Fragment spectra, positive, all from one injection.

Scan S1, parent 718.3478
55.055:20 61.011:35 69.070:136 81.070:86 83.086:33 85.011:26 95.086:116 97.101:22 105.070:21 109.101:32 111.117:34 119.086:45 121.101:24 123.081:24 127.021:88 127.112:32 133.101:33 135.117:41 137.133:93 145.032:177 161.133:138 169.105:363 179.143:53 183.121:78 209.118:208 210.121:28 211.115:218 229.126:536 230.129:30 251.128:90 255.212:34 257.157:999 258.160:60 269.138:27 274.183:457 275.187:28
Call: Formula candidates: C34H56NO13S+ (97% of fragment height). If C34H56NO13S+: main product ions: 274.183 C14H28NO2S+, 257.157 C14H25O2S+, 251.128 C14H19O4+, 229.126 C12H21O2S+, 211.115 C12H19OS+, 209.118 C12H17O3+, 183.121 C11H19S+, 179.143 C12H19O+, 169.105 C10H17S+, 161.133 C12H17+, 145.032 C6H9O2S+, 137.133 C10H17+, 135.117 C10H15+, 127.021 C6H7OS+, 119.086 C9H11+, 95.086 C7H11+, 81.070 C6H9+, 69.070 C5H9+. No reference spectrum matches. It comes off at 3.9 min.

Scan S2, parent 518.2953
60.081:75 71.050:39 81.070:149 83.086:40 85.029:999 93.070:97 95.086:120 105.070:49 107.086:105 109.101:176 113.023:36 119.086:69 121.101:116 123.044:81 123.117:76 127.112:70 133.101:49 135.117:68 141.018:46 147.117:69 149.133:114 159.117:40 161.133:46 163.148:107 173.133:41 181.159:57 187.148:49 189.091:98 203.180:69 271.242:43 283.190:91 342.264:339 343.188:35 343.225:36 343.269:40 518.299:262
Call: Losses from the precursor: C6H8O6 to 342.264. Formula candidates: C25H44NO10+ (100% of fragment height); C29H44NO5S+ (100% of fragment height). If C25H44NO10+: fragments: 342.264 C19H36NO4+, 283.190 C16H27O4+, 271.242 C20H31+, 203.180 C15H23+, 189.091 C12H13O2+, 187.148 C14H19+, 181.159 C12H21O+, 173.133 C13H17+, 163.148 C12H19+, 161.133 C12H17+, 159.117 C12H15+, 149.133 C11H17+, 147.117 C11H15+, 141.018 C6H5O4+, 135.117 C10H15+, 133.101 C10H13+, 127.112 C8H15O+, 123.117 C9H15+, 123.044 C7H7O2+, 121.101 C9H13+, 119.086 C9H11+, 109.101 C8H13+, 107.086 C8H11+, 105.070 C8H9+, 95.086 C7H11+, 93.070 C7H9+, 85.029 C4H5O2+, 83.086 C6H11+, 81.070 C6H9+. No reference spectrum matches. It comes off at 4.0 min.

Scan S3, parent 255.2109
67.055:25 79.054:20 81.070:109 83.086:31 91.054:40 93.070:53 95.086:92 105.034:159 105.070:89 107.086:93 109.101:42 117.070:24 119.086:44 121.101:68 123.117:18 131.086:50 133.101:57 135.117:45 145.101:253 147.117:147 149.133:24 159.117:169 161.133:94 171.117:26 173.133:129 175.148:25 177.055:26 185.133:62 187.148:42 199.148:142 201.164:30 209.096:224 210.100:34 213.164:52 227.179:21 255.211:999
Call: Ion formula probably C19H27+. It comes off at 3.9 min.
Peaks: 67.055 C5H7+; 79.054 C6H7+; 81.070 C6H9+; 83.086 C6H11+; 91.054 C7H7+; 93.070 C7H9+; 95.086 C7H11+; 105.070 C8H9+; 107.086 C8H11+; 109.101 C8H13+; 117.070 C9H9+; 119.086 C9H11+; 121.101 C9H13+; 123.117 C9H15+; 131.086 C10H11+; 133.101 C10H13+; 135.117 C10H15+; 145.101 C11H13+; 147.117 C11H15+; 149.133 C11H17+; 159.117 C12H15+; 161.133 C12H17+; 171.117 C13H15+; 173.133 C13H17+; 175.148 C13H19+; 185.133 C14H17+; 187.148 C14H19+; 199.148 C15H19+; 201.164 C15H21+; 213.164 C16H21+; 227.179 C17H23+; 255.211 precursor
Ranked candidates for C19H30O2 [M+H-2H2O]+: CC12C=CCC1C1C(O)CC3CC(O)CCC3(C)C1CC2, p=0.08; CC12CCC3C(CCC4CC(O)CCC43C)C1C=CC2O (in silico), p=0.03; none of these, p=0.89

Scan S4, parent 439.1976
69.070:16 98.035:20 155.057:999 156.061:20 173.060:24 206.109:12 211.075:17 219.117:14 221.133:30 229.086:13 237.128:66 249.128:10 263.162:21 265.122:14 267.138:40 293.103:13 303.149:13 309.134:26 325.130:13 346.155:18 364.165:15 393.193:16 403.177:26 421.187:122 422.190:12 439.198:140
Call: Likely formula C23H26N4O5 ([M+H]+, ion C23H27N4O5+). It comes off at 4.0 min.
Peaks: 155.057 C5H7N4O2+; 237.128 C17H17O+; 267.138 C18H19O2+; 421.187 C23H25N4O4+; 439.198 precursor

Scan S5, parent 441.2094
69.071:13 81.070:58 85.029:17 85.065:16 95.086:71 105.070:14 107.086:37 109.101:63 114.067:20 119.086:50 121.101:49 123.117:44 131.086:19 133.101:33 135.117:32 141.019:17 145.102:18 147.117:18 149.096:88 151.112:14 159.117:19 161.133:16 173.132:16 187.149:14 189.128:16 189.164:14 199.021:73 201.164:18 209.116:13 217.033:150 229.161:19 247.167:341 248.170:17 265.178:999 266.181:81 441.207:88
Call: Ion formula probably C20H34NaO9+. A better scan would help confirm this. It comes off at 3.9 min.
Peaks: 81.070 C6H9+; 95.086 C7H11+; 109.101 C8H13+; 119.086 C9H11+; 121.101 C9H13+; 123.117 C9H15+; 149.096 C10H13O+; 199.021 C6H8NaO6+; 217.033 C6H10NaO7+; 247.167 C14H24NaO2+; 265.178 C14H26NaO3+; 441.207 precursor

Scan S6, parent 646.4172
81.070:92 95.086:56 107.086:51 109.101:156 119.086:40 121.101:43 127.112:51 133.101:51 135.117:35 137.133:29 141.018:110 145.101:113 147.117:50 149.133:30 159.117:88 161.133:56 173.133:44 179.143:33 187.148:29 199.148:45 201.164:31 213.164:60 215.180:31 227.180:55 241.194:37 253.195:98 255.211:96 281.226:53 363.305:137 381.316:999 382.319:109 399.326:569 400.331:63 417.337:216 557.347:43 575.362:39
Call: Likely formula C33H56O11 ([M+NH4]+, ion C33H60NO11+). It comes off at 4.0 min.

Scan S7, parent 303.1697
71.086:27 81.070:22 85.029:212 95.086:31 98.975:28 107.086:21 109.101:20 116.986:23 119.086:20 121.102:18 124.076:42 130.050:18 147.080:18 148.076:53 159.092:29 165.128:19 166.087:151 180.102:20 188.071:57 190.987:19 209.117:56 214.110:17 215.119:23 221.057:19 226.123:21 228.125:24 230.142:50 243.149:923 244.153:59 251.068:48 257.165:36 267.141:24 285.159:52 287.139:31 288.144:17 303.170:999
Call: Tentatively CCC1=C(C)C(=O)NC1=Cc1[nH]c(C)c(CCC(=O)O)c1C or a related isomer (C17H22N2O3, [M+H]+). It comes off at 3.9 min.
Peaks: 85.029 C4H5O2+; 124.076 C7H10NO+; 148.076 C9H10NO+; 166.087 C9H12NO2+; 188.071 C11H10NO2+; 209.117 C12H17O3+; 243.149 C15H19N2O+; 303.170 precursor
Ranked candidates for C17H22N2O3 [M+H]+: CCC1=C(C)C(=O)NC1=Cc1[nH]c(C)c(CCC(=O)O)c1C, p=0.29; CCC1=C(CC)C(=Cc2[nH]cc(CCC(=O)O)c2C)NC1=O, p=0.05; CCC1=C(C)C(=O)NC1=Cc1cc(C)c(CCCC(=O)O)[nH]1, p=0.04; none of these, p=0.62

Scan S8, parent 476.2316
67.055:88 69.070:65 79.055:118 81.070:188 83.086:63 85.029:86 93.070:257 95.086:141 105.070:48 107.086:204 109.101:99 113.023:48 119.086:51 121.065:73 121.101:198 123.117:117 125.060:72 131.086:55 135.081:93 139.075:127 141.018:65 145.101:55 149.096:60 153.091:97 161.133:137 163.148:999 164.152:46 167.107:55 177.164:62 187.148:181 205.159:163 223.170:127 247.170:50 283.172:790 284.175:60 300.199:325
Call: Losses from the precursor: C6H8O6 to 300.199. Small ions: 163.148 C12H19+, 161.133 C12H17+, 149.096 C10H13O+, 145.101 C11H13+, 135.081 C9H11O+, 131.086 C10H11+, 125.060 C7H9O2+, 123.117 C9H15+, 121.101 C9H13+, 121.065 C8H9O+, 119.086 C9H11+, 109.101 C8H13+, 107.086 C8H11+, 95.086 C7H11+, 93.070 C7H9+, 85.029 C4H5O2+, 83.086 C6H11+, 81.070 C6H9+, 79.055 C6H7+, 69.070 C5H9+, 67.055 C5H7+. Formula candidates: C22H38NO8S+ (100% of fragment height). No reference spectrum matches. It comes off at 4.0 min.

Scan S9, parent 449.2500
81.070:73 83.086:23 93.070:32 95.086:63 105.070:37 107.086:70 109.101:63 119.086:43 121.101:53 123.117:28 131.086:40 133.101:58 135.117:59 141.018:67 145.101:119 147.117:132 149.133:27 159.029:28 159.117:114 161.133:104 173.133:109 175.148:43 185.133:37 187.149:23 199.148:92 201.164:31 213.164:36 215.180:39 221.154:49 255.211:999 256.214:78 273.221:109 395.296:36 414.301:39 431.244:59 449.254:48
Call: Small ions: 173.133 C13H17+, 161.133 C12H17+, 159.117 C12H15+, 147.117 C11H15+, 145.101 C11H13+, 135.117 C10H15+, 133.101 C10H13+, 121.101 C9H13+, 109.101 C8H13+, 107.086 C8H11+, 95.086 C7H11+, 81.070 C6H9+. Formula candidates: C20H37N2O9+ (96% of fragment height). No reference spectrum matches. It comes off at 3.9 min.

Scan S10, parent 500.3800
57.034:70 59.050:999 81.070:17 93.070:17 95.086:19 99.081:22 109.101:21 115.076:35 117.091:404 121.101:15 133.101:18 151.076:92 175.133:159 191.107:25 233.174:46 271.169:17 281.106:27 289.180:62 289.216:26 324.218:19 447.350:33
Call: Likely PPG (8), CC(O)COC(C)COC(C)COC(C)COC(C)COC(C)COC(C)COC(C)CO (C24H50O9, [M+NH4]+). It comes off at 3.9 min.
Peaks: 57.034 C3H5O+; 59.050 C3H7O+; 117.091 C6H13O2+; 151.076 C9H11O2+; 175.133 C9H19O3+; 233.174 C12H25O4+
Ranked candidates for C24H50O9 [M+NH4]+: PPG (8), CC(O)COC(C)COC(C)COC(C)COC(C)COC(C)COC(C)COC(C)CO, p=0.71; CC(O)COC(C)COC(C)COC(C)COCC(C)OCC(C)OCC(C)OCC(C)O, p=0.06; none of these, p=0.23

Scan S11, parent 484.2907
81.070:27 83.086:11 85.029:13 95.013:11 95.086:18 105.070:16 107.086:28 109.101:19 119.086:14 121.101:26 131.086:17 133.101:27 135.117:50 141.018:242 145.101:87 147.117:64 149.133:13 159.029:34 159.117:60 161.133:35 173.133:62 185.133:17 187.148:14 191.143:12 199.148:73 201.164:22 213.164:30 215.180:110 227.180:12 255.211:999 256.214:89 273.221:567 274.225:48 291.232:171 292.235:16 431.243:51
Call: Likely Androsterone glucuronide, CC12CCC3C(CCC4CC(OC5OC(C(=O)O)C(O)C(O)C5O)CCC43C)C1CCC2=O or a close isomer (C25H38O8, [M+NH4]+). It comes off at 3.9 min.
Peaks: 135.117 C10H15+; 141.018 C6H5O4+; 145.101 C11H13+; 147.117 C11H15+; 159.117 C12H15+; 173.133 C13H17+; 199.148 C15H19+; 215.180 C16H23+; 255.211 C19H27+; 273.221 C19H29O+; 291.232 C19H31O2+; 431.243 C25H35O6+
Ranked candidates for C25H38O8 [M+NH4]+: Androsterone glucuronide, CC12CCC3C(CCC4CC(OC5OC(C(=O)O)C(O)C(O)C5O)CCC43C)C1CCC2=O, p=0.75; 5alpha-dihydrotestosterone 17-O-(beta-glucuronate), CC12CCC(=O)CC1CCC1C2CCC2(C)C(OC3OC(C(=O)O)C(O)C(O)C3O)CCC12, p=0.05; none of these, p=0.20

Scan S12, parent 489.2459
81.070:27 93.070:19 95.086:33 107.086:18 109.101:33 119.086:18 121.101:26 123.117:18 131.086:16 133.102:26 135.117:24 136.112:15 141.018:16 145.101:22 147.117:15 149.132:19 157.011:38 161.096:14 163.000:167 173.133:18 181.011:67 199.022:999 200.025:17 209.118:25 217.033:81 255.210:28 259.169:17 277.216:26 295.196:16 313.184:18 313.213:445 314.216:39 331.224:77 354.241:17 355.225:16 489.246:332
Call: Likely Androsterone glucuronide, CC12CCC3C(CCC4CC(OC5OC(C(=O)O)C(O)C(O)C5O)CCC43C)C1CCC2=O or a close isomer (C25H38O8, [M+Na]+). It comes off at 3.9 min.
Peaks: 163.000 C6H4NaO4+; 181.011 C6H6NaO5+; 199.022 C6H8NaO6+; 217.033 C6H10NaO7+; 313.213 C19H30NaO2+; 331.224 C19H32NaO3+; 489.246 precursor
Ranked candidates for C25H38O8 [M+Na]+: Androsterone glucuronide, CC12CCC3C(CCC4CC(OC5OC(C(=O)O)C(O)C(O)C5O)CCC43C)C1CCC2=O, p=0.88; 5alpha-dihydrotestosterone 17-O-(beta-glucuronate), CC12CCC(=O)CC1CCC1C2CCC2(C)C(OC3OC(C(=O)O)C(O)C(O)C3O)CCC12, p=0.05; none of these, p=0.07

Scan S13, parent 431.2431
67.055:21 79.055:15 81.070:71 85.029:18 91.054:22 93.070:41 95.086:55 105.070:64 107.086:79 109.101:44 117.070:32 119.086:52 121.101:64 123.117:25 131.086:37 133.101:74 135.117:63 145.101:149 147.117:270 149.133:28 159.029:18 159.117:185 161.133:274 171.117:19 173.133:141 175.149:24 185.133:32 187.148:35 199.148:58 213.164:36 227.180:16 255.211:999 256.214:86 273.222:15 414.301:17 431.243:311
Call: Likely Androsterone glucuronide, CC12CCC3C(CCC4CC(OC5OC(C(=O)O)C(O)C(O)C5O)CCC43C)C1CCC2=O or a close isomer (C25H38O8, [M+H-2H2O]+). It comes off at 3.9 min.
Peaks: 81.070 C6H9+; 93.070 C7H9+; 95.086 C7H11+; 105.070 C8H9+; 107.086 C8H11+; 109.101 C8H13+; 119.086 C9H11+; 121.101 C9H13+; 133.101 C10H13+; 135.117 C10H15+; 145.101 C11H13+; 147.117 C11H15+; 159.117 C12H15+; 161.133 C12H17+; 173.133 C13H17+; 199.148 C15H19+; 255.211 C19H27+; 431.243 precursor
Ranked candidates for C25H38O8 [M+H-2H2O]+: Androsterone glucuronide, CC12CCC3C(CCC4CC(OC5OC(C(=O)O)C(O)C(O)C5O)CCC43C)C1CCC2=O, p=0.82; 5alpha-dihydrotestosterone 17-O-(beta-glucuronate), CC12CCC(=O)CC1CCC1C2CCC2(C)C(OC3OC(C(=O)O)C(O)C(O)C3O)CCC12, p=0.06; none of these, p=0.12

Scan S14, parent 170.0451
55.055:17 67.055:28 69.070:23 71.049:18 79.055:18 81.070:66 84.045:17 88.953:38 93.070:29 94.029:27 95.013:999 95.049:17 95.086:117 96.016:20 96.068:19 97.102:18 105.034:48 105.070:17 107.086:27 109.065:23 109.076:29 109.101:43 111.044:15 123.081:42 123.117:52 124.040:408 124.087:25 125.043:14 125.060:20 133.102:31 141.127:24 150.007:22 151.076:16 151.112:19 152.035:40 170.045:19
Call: Likely N-(2-furoyl)glycine, O=C(O)CNC(=O)c1ccco1 or a close isomer (C7H7NO4, [M+H]+). It comes off at 4.0 min.
Peaks: 95.013 C5H3O2+; 124.040 C6H6NO2+; 170.045 precursor
Ranked candidates for C7H7NO4 [M+H]+: N-(2-furoyl)glycine, O=C(O)CNC(=O)c1ccco1, p=0.42; none of these, p=0.58

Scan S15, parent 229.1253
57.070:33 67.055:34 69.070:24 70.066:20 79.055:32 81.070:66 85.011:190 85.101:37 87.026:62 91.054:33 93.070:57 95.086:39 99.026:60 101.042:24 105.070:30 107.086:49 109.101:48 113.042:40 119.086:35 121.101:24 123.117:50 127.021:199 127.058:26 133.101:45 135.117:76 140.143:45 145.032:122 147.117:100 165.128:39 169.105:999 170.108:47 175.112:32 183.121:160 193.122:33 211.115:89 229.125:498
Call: Ion formula probably C12H21O2S+. It comes off at 3.9 min.
Peaks: 81.070 C6H9+; 85.011 C4H5S+; 87.026 C4H7S+; 93.070 C7H9+; 99.026 C5H7S+; 107.086 C8H11+; 109.101 C8H13+; 123.117 C9H15+; 127.021 C6H7OS+; 133.101 C10H13+; 135.117 C10H15+; 145.032 C6H9O2S+; 147.117 C11H15+; 169.105 C10H17S+; 183.121 C11H19S+; 211.115 C12H19OS+; 229.125 precursor

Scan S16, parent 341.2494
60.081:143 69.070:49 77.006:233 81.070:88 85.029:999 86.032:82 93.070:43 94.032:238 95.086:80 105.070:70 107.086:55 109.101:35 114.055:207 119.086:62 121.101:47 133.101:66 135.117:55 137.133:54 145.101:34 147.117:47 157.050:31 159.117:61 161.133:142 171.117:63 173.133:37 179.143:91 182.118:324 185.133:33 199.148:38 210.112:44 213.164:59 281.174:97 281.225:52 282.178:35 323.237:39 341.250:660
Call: Ion formula probably C23H33O2+. It comes off at 3.9 min.

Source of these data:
Sample origin: Homo sapiens
Instrument: Q Exactive
Preparation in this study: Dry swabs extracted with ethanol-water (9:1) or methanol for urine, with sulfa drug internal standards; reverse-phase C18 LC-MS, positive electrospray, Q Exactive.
This injection: extract: methanol; material: urine; method: C18 positive ESI, Q Exactive; clinical group: healthy
Data set: Amerindians UrbanizationGradient
Repository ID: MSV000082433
